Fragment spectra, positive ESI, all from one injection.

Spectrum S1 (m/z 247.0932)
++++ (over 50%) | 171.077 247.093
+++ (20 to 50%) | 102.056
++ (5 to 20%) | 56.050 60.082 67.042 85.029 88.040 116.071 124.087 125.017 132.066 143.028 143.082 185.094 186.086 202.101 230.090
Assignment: Tentative composition C9H15N2O6+. tR 94 s.
Annotated peaks: 56.050 C3H6N+ | 60.082 C3H10N+ | 85.029 C4H5O2+ | 88.040 C3H6NO2+ | 102.056 C4H8NO2+ | 116.071 C5H10NO2+ | 132.066 C5H10NO3+ | 143.082 C6H11N2O2+ | 171.077 C7H11N2O3+ (C2H4O3 lost) | 185.094 C8H13N2O3+ (CH2O3 lost) | 247.093 precursor

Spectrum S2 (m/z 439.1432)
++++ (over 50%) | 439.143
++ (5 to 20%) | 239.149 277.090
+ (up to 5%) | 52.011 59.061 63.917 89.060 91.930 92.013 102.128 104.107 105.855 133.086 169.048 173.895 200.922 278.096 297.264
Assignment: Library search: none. No confident formula. Mass differences fit C6H10O5 to 277.090. By mass alone: 104.107 C5H14NO+, 102.128 C6H16N+, 89.060 C4H9O2+, 59.061 C2H7N2+. Commonly read as 104.107 (choline), 89.060 (polyethylene glycol unit), though other structures fit. tR 95 s.

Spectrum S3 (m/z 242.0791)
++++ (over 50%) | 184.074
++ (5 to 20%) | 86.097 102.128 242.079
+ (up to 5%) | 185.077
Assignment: Tentative composition C7H17NO6P+. tR 96 s.
Chance of each structure for C7H17NO6P [M+H]+: C[N+](C)(C)CCOP(=O)(O)OCC(=O)O 38% | something else 62%
Annotated peaks: 86.097 C5H12N+ | 102.128 C6H16N+ | 242.079 precursor

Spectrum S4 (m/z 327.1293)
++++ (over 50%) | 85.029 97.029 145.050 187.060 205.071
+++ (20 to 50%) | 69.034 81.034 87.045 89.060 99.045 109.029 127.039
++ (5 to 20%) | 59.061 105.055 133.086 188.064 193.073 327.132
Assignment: C12H23O10+; most likely C12H22O10 as [M+H]+. No structure assigned. tR 96 s.
Annotated peaks: 69.034 C4H5O+ | 81.034 C5H5O+ | 85.029 C4H5O2+ | 87.045 C4H7O2+ | 89.060 C4H9O2+ | 97.029 C5H5O2+ | 99.045 C5H7O2+ | 105.055 C4H9O3+ | 109.029 C6H5O2+ | 127.039 C6H7O3+ | 133.086 C6H13O3+ | 145.050 C6H9O4+ | 193.073 C7H13O6+ | 205.071 C8H13O6+ | 327.132 precursor

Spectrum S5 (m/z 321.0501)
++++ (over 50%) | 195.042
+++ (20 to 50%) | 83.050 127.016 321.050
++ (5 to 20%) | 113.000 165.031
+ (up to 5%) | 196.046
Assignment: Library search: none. Ranked ion formulas (unconfirmed): C10H14N2O8P+ (97% of fragment height). tR 97 s.

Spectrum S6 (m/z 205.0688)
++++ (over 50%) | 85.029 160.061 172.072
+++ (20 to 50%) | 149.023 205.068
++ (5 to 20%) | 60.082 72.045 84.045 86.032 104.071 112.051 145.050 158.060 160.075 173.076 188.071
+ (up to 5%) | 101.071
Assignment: Ion formula C6H14NaO6+; adduct and structure open. This scan alone may not settle the call. tR 97 s.

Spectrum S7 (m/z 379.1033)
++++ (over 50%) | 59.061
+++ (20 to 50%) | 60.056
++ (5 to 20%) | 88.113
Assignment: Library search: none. Ranked ion formulas (unconfirmed): C19H15N4O5+ (95% of fragment height). By mass alone: 88.113 C5H14N+, 59.061 C2H7N2+. tR 97 s.

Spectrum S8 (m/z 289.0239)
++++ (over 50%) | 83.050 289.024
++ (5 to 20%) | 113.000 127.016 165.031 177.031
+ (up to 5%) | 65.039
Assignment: Tentatively COP1(=O)OCC2(CO1)COP(=O)(OC)OC2 or a related isomer (C7H14O8P2, [M+H]+). tR 97 s.
Chance of each structure for C7H14O8P2 [M+H]+: COP1(=O)OCC2(CO1)COP(=O)(OC)OC2 40% | something else 60%
Annotated peaks: 65.039 C5H5+ | 83.050 C5H7O+ | 113.000 CH6O4P+ | 127.016 C2H8O4P+ | 165.031 C5H10O4P+ | 177.031 C6H10O4P+ | 289.024 precursor

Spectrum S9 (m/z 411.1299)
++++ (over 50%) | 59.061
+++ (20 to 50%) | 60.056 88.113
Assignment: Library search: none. Ranked ion formulas (unconfirmed): C20H19N4O6+ (95% of fragment height). By mass alone: 88.113 C5H14N+, 59.061 C2H7N2+. tR 99 s.

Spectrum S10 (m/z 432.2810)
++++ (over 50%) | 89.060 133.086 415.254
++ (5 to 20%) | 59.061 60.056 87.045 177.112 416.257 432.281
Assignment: Likely Nonaethylene glycol, OCCOCCOCCOCCOCCOCCOCCOCCOCCO (C18H38O10, [M+NH4]+). Likely class: Organooxygen compounds. tR 99 s.
Chance of each structure for C18H38O10 [M+NH4]+: Nonaethylene glycol, OCCOCCOCCOCCOCCOCCOCCOCCOCCO 87% | something else 13%
Annotated peaks: 87.045 C4H7O2+ | 89.060 C4H9O2+ | 133.086 C6H13O3+ | 177.112 C8H17O4+ | 415.254 C18H39O10+ (NH3 lost) | 432.281 precursor

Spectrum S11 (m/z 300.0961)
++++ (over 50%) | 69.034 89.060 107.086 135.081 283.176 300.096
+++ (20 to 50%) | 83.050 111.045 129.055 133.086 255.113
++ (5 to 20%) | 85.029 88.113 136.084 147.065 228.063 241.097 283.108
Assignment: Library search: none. Ranked ion formulas (unconfirmed): C15H14N3O4+ (74% of fragment height). By mass alone: 107.086 C8H11+, 89.060 C4H9O2+, 88.113 C5H14N+, 85.029 C4H5O2+. Commonly read as 89.060 (polyethylene glycol unit), though other structures fit. tR 100 s.

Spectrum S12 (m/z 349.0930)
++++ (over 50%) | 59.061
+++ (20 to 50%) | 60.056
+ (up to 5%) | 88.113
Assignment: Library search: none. Ranked ion formulas (unconfirmed): C10H17N6O6S+ (96% of fragment height). By mass alone: 59.061 C2H7N2+. tR 100 s.

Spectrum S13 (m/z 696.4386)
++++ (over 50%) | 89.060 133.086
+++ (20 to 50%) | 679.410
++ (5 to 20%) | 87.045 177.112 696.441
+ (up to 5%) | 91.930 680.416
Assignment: Likely HO-PEG15-OH, OCCOCCOCCOCCOCCOCCOCCOCCOCCOCCOCCOCCOCCOCCOCCO (C30H62O16, [M+NH4]+). Likely class: Organooxygen compounds. tR 100 s.
Chance of each structure for C30H62O16 [M+NH4]+: HO-PEG15-OH, OCCOCCOCCOCCOCCOCCOCCOCCOCCOCCOCCOCCOCCOCCOCCO 87% | something else 13%
Annotated peaks: 87.045 C4H7O2+ | 89.060 C4H9O2+ | 133.086 C6H13O3+ | 177.112 C8H17O4+ | 679.410 C30H63O16+ (NH3 lost) | 696.441 precursor

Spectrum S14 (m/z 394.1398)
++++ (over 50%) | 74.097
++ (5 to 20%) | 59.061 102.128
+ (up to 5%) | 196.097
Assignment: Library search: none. Ranked ion formulas (unconfirmed): C21H20N3O5+ (84% of fragment height); C19H19F3N3O3+ (84% of fragment height). If right, neutral C21H19N3O5, [M+H]+. If C21H20N3O5+: fragments: 196.097 C10H14NO3+, 59.061 C2H7N2+. tR 100 s.

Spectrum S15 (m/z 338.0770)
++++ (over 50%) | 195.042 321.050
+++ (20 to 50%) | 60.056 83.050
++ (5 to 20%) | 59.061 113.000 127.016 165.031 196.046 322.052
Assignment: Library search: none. Ranked ion formulas (unconfirmed): C15H13N3NaO5+ (93% of fragment height). Mass differences fit NH3 to 321.050. By mass alone: 59.061 C2H7N2+. tR 101 s.

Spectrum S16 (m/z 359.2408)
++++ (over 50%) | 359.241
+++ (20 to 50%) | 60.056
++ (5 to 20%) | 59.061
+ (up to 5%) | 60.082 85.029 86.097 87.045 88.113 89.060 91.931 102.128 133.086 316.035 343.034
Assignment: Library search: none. No confident formula. By mass alone: 102.128 C6H16N+, 89.060 C4H9O2+, 88.113 C5H14N+, 87.045 C4H7O2+, 86.097 C5H12N+, 85.029 C4H5O2+, 60.082 C3H10N+, 59.061 C2H7N2+. tR 101 s.

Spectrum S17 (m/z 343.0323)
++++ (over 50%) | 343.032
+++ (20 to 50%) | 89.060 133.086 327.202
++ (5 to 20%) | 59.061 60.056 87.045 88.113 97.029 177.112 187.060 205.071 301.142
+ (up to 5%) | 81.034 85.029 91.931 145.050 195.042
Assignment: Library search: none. No confident formula. By mass alone: 89.060 C4H9O2+, 88.113 C5H14N+, 87.045 C4H7O2+, 85.029 C4H5O2+, 59.061 C2H7N2+. Commonly read as 89.060 (polyethylene glycol unit), though other structures fit. tR 101 s.

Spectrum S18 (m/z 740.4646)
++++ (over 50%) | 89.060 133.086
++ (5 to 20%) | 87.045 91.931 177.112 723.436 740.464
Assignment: Likely HO-PEG16-OH, OCCOCCOCCOCCOCCOCCOCCOCCOCCOCCOCCOCCOCCOCCOCCOCCO (C32H66O17, [M+NH4]+). Likely class: Organooxygen compounds. tR 101 s.
Chance of each structure for C32H66O17 [M+NH4]+: HO-PEG16-OH, OCCOCCOCCOCCOCCOCCOCCOCCOCCOCCOCCOCCOCCOCCOCCOCCO 82% | something else 18%
Annotated peaks: 87.045 C4H7O2+ | 89.060 C4H9O2+ | 133.086 C6H13O3+ | 177.112 C8H17O4+ | 723.436 C32H67O17+ (NH3 lost) | 740.464 precursor

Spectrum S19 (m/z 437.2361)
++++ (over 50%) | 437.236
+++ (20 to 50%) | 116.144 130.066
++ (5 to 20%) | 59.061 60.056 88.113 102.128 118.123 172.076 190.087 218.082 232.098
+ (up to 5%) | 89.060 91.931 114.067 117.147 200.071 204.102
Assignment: Ion formula C18H38NaO10+; adduct and structure open. This ion alone may not settle the call. tR 101 s.

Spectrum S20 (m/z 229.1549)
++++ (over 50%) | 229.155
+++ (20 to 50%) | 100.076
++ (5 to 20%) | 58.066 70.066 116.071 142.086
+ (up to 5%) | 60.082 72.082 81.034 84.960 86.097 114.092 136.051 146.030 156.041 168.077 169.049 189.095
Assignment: Tentative composition C11H21N2O3+. tR 102 s.
Annotated peaks: 58.066 C3H8N+ | 60.082 C3H10N+ | 70.066 C4H8N+ | 72.082 C4H10N+ | 81.034 C5H5O+ | 86.097 C5H12N+ | 100.076 C5H10NO+ | 114.092 C6H12NO+ | 116.071 C5H10NO2+ | 142.086 C7H12NO2+ (C4H9NO lost) | 229.155 precursor

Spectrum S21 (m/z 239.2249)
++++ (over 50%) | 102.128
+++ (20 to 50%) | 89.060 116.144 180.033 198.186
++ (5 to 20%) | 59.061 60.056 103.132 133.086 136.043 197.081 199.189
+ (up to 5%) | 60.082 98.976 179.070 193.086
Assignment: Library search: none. No confident formula. By mass alone: 116.144 C7H18N+, 102.128 C6H16N+, 59.061 C2H7N2+. tR 102 s.

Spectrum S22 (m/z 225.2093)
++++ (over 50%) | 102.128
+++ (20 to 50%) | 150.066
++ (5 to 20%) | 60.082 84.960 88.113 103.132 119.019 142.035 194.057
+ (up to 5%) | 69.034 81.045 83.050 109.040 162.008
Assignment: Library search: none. No confident formula. By mass alone: 102.128 C6H16N+, 88.113 C5H14N+, 60.082 C3H10N+. tR 103 s.

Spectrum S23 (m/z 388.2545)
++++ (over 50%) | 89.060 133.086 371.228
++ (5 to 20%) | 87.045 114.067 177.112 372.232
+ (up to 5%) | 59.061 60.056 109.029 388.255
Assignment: Likely Octaethylene glycol, OCCOCCOCCOCCOCCOCCOCCOCCO (C16H34O9, [M+NH4]+). tR 103 s.
Chance of each structure for C16H34O9 [M+NH4]+: Octaethylene glycol, OCCOCCOCCOCCOCCOCCOCCOCCO 90% | something else 10%
Annotated peaks: 87.045 C4H7O2+ | 89.060 C4H9O2+ | 109.029 C6H5O2+ | 133.086 C6H13O3+ | 177.112 C8H17O4+ | 371.228 C16H35O9+ (NH3 lost) | 388.255 precursor

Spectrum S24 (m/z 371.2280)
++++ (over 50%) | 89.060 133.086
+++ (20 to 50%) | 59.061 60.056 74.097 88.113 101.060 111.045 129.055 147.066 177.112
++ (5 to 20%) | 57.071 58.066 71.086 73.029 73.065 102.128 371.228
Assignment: Likely Octaethylene glycol, OCCOCCOCCOCCOCCOCCOCCOCCO (C16H34O9, [M+H]+). This scan alone may not settle the call. tR 103 s.
Chance of each structure for C16H34O9 [M+H]+: Octaethylene glycol, OCCOCCOCCOCCOCCOCCOCCOCCO 73% | something else 27%
Annotated peaks: 57.071 C4H9+ | 71.086 C5H11+ | 73.029 C3H5O2+ | 73.065 C4H9O+ | 89.060 C4H9O2+ | 101.060 C5H9O2+ | 111.045 C6H7O2+ | 129.055 C6H9O3+ | 133.086 C6H13O3+ | 147.066 C6H11O4+ | 177.112 C8H17O4+ | 371.228 precursor

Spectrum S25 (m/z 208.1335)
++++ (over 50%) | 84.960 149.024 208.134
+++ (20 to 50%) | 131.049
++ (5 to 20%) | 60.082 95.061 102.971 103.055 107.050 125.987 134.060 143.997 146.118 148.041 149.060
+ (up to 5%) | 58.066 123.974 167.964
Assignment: Ion formula C12H18NO2+; adduct and structure open. This scan alone may not settle the call. tR 103 s.

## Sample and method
Species: Homo sapiens
Instrument: Q-Exactive
Preparation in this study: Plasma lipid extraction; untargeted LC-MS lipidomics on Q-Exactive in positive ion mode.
Clinical group: normal control
Method: positive mode LC-MS, Q-Exactive
Material: plasma
Data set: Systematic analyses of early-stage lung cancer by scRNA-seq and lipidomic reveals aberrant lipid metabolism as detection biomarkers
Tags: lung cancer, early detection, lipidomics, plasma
